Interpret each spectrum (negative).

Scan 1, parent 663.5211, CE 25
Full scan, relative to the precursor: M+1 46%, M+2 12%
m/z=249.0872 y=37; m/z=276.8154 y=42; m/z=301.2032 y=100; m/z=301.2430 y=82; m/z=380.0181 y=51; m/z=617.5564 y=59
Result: Best ion formula, uncertain: C40H71O7-. Much of the strong signal is not assigned to this ion. Retention 11.1 min.

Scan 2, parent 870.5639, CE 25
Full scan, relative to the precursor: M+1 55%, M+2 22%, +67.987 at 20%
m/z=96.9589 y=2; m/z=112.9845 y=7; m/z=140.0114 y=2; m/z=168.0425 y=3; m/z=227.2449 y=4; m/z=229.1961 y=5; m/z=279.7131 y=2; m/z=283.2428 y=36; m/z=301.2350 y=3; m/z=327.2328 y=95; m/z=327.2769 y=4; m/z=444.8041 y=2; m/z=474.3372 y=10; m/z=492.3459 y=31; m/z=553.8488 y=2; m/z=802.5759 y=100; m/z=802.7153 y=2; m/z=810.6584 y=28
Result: A weak lead: PE O-42:7, C47H82NO7P, [M-H+HCOONa]-. Another ion of the same compound would help confirm this. Retention 11.4 min.
Peak assignments: 112.9845: C2H2NaO4-; 229.1961: C17H25-; 283.2428: C21H31-; 327.2328: C22H31O2-; 474.3372: C32H44NO2-; 802.5759: C47H81NO7P-

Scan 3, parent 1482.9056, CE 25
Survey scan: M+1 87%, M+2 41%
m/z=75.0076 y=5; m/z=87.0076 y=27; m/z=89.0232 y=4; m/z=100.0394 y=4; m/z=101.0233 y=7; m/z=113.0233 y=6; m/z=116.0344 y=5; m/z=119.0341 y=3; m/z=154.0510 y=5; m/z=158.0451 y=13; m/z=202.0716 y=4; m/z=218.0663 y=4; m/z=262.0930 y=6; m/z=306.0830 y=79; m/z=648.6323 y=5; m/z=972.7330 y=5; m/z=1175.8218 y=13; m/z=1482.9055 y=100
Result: Tentatively CCCCCCCCCCCCCC=CC(O)C(COC1OC(CO)C(OC2OC(CO)C(OC3OC(CO)C(O)C(O)C3NC(C)=O)C(OC3(C(=O)O)CC(O)C(NC(=O)CO)C(C(O)C(O)CO)O3)C2O)C(O)C1O)NC(=O)CCCCCCCCCCCCCCCCCCCCCCC or a related isomer (C73H133N3O27, [M-H]-). Retention 11.2 min.
Ranked candidates for C73H133N3O27 [M-H]-: 0.18 CCCCCCCCCCCCCC=CC(O)C(COC1OC(CO)C(OC2OC(CO)C(OC3OC(CO)C(O)C(O)C3NC(C)=O)C(OC3(C(=O)O)CC(O)C(NC(=O)CO)C(C(O)C(O)CO)O3)C2O)C(O)C1O)NC(=O)CCCCCCCCCCCCCCCCCCCCCCC; 0.82 other
Peak assignments: 100.0394: C4H6NO2-; 116.0344: C4H6NO3-; 119.0341: C4H7O4-; 154.0510: C7H8NO3-; 158.0451: C6H8NO4-; 202.0716: C8H12NO5-; 218.0663: C8H12NO6-; 262.0930: C10H16NO7-; 306.0830: C11H16NO9-; 1175.8218: C60H119O21-; 1482.9055: precursor

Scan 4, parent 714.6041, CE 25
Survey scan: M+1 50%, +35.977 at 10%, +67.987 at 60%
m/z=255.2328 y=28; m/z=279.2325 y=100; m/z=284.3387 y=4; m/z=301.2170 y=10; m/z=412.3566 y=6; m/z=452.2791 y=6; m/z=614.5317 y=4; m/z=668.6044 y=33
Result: A weak lead: Cer 44:5;O2, C44H79NO3, [M+HCOO]-. Retention 11.7 min.
Peak assignments: 255.2328: C16H31O2-; 279.2325: C18H31O2-; 301.2170: C20H29O2-

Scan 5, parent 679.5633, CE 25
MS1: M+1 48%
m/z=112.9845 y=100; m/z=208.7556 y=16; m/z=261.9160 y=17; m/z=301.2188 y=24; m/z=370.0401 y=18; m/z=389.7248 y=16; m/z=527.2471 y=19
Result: Reads as inorganic or metal-containing ion. Retention 11.2 min.

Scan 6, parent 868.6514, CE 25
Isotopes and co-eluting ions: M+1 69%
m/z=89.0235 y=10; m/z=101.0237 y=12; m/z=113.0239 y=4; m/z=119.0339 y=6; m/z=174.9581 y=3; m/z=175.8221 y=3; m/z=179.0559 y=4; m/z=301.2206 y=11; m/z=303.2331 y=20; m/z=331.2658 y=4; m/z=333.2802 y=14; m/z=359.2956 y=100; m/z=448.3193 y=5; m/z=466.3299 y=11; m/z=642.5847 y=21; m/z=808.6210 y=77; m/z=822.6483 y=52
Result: Ion formula C49H90NO11-; adduct and structure open. This scan alone may not settle the call. Retention 11.0 min.

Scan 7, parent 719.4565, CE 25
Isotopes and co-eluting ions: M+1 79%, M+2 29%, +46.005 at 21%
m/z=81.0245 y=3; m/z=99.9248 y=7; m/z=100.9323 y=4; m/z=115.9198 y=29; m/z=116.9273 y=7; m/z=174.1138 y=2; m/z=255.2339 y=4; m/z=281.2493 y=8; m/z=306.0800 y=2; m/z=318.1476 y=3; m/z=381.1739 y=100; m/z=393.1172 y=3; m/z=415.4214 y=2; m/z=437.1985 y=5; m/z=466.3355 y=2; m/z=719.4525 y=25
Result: Tentative formulas, best first: C44H64ClN2O4- 0.19. Retention 12.1 min.

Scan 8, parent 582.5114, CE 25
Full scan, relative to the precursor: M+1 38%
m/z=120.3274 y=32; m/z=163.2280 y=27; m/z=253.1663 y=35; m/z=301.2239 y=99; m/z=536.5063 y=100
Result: Ion formula C35H68NO5-; adduct and structure open. Retention 11.4 min.

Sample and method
MS platform: Thermo Q Exactive Plus Orbitrap
Study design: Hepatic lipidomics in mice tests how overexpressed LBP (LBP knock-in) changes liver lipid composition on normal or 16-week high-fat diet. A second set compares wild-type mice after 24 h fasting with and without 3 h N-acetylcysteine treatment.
Method: negative mode, reversed phase C18
Run type: pooled QC
Sample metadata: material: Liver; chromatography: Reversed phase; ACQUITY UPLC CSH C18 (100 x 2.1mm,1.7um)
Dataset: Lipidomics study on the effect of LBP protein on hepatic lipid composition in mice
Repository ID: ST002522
